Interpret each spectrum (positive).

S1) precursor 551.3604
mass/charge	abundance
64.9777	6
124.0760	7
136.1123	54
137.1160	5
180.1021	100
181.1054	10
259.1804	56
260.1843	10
Low-mass fragments fit 136.1123 C9H14N+, 124.0760 C7H10NO+. Observed at 293 s.

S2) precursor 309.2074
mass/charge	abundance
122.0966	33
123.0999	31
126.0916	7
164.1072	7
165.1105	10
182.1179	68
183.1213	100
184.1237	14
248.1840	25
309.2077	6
Low-mass fragments fit 122.0966 C8H12N+. Observed at 218 s.

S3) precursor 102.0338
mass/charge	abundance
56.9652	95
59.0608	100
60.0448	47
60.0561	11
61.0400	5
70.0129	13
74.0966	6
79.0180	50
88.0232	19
No confident match or formula. Observed at 309 s.

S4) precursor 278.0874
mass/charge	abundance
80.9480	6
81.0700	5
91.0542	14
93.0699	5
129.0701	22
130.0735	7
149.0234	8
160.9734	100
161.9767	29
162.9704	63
Unknown. Observed at 233 s.

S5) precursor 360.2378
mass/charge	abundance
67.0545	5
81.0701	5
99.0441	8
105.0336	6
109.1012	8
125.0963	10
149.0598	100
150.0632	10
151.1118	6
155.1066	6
Best ion formula, uncertain: C18H34NO6+. Confidence 0.77. Observed at 300 s.
Peaks: m/z 67.0545 C5H7+ | m/z 81.0701 C6H9+ | m/z 99.0441 C5H7O2+ | m/z 105.0336 C7H5O+ | m/z 109.1012 C8H13+ | m/z 125.0963 C8H13O+ | m/z 149.0598 C9H9O2+ | m/z 151.1118 C10H15O+ | m/z 155.1066 C9H15O2+

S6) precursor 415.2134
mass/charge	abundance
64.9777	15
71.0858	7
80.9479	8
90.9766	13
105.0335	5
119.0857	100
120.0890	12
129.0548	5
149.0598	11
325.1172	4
Low-mass fragments fit 119.0857 C9H11+, 71.0858 C5H11+. Formula candidates: C25H27N4O2+, score 0.09. Observed at 310 s.

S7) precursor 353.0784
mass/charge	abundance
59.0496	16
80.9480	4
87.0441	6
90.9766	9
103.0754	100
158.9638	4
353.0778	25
Likely Diethylene glycol dibenzoate, O=C(OCCOCCOC(=O)c1ccccc1)c1ccccc1 (C18H18O5, [M+K]+). This ion alone may not settle the call. Confidence 0.75. Observed at 302 s.
Peaks: m/z 59.0496 C3H7O+ | m/z 87.0441 C4H7O2+ | m/z 103.0754 C5H11O2+ | m/z 353.0778 C18H18KO5+ (precursor)

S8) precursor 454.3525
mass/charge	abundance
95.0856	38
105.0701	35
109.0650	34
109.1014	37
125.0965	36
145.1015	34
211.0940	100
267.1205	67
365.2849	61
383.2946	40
Best ion formula, uncertain: C26H48NO5+. Confidence 0.57. Observed at 238 s.
Structure candidates for C26H44O5 [M+NH4]+, most likely first: CCC1C(O)C2C(CC(O)C3(C)C(C(C)CCC(=O)O)CCC23)C2(C)CCC(O)CC12, p=20% | CCOC(=O)CCC(C)C1CCC2C3C(O)CC4CC(O)CCC4(C)C3CC(O)C12C, p=10% | CC(CC(C)C1CCC2C3C(O)C(C)C4CC(O)CCC4(C)C3CC(O)C12C)C(=O)O, p=5% | other, p=65%
Peaks: m/z 95.0856 C7H11+ | m/z 105.0701 C8H9+ | m/z 109.0650 C7H9O+ | m/z 109.1014 C8H13+ | m/z 125.0965 C8H13O+ | m/z 145.1015 C11H13+ | m/z 365.2849 C26H37O+ | m/z 383.2946 C26H39O2+
